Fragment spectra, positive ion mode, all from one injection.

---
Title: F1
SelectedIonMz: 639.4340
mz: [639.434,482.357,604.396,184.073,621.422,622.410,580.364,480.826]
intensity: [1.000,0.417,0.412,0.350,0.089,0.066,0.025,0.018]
label: ["C31H64N2O9P+ (precursor)",null,"C31H59NO8P+",null,"C31H62N2O8P+","C31H61NO9P+","C28H55NO9P+",null]
Annotation: Best ion formula, uncertain: C31H64N2O9P+. Confidence 0.64. It comes off at 2.2 min.

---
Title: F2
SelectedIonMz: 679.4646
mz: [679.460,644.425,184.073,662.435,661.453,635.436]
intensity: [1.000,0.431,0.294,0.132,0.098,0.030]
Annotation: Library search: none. Candidate ion formulas, none certain: C39H64N2NaO6+ 0.61; C36H68KN2O7+ 0.08. The first would be C39H64N2O6 as [M+Na]+. Under C39H64N2NaO6+: fragments: 662.435 C39H61NNaO6+, 661.453 C39H62N2NaO5+, 635.436 C37H60N2NaO5+. It comes off at 2.2 min.

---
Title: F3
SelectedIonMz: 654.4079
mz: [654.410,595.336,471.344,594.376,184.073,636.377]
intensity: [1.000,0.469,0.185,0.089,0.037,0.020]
label: ["C33H62NNaO8P+ (precursor)","C30H53NaO8P+",null,null,null,null]
Annotation: Likely formula C33H62NO8P ([M+Na]+, ion C33H62NNaO8P+). Confidence 0.79. It comes off at 2.3 min.

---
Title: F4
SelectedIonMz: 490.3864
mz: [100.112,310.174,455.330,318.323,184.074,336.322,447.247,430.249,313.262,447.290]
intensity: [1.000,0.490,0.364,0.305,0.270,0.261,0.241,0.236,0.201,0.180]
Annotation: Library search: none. Formula: undetermined. Small ions: 100.112 C6H14N+. It comes off at 2.3 min.

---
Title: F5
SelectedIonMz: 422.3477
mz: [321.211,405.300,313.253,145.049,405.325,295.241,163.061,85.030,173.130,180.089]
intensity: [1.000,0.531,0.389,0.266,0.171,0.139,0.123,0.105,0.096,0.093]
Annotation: Best ion formula, uncertain: C22H48NO6+. Some main peaks are unassigned, so the spectrum may be mixed. It comes off at 2.3 min.

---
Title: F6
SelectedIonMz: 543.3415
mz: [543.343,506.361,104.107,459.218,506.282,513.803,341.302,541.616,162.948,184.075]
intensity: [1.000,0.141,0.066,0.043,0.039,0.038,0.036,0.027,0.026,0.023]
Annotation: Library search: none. Formula: undetermined. Small ions: 104.107 C5H14NO+. It comes off at 2.4 min.

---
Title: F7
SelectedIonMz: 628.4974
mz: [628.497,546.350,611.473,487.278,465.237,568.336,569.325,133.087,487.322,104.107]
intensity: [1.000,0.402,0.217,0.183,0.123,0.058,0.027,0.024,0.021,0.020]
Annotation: Best ion formula, uncertain: C32H70NO10+. It comes off at 2.4 min.

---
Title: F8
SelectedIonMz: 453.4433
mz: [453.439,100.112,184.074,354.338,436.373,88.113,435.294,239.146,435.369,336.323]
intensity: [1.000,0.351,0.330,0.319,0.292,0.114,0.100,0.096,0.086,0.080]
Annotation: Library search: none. Formula: undetermined. Small ions: 100.112 C6H14N+, 88.113 C5H14N+. It comes off at 2.5 min.

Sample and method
Organism: Mus musculus
Material: kidney
Genotype: db/m
Enos background: +/+
Health: control
Dataset: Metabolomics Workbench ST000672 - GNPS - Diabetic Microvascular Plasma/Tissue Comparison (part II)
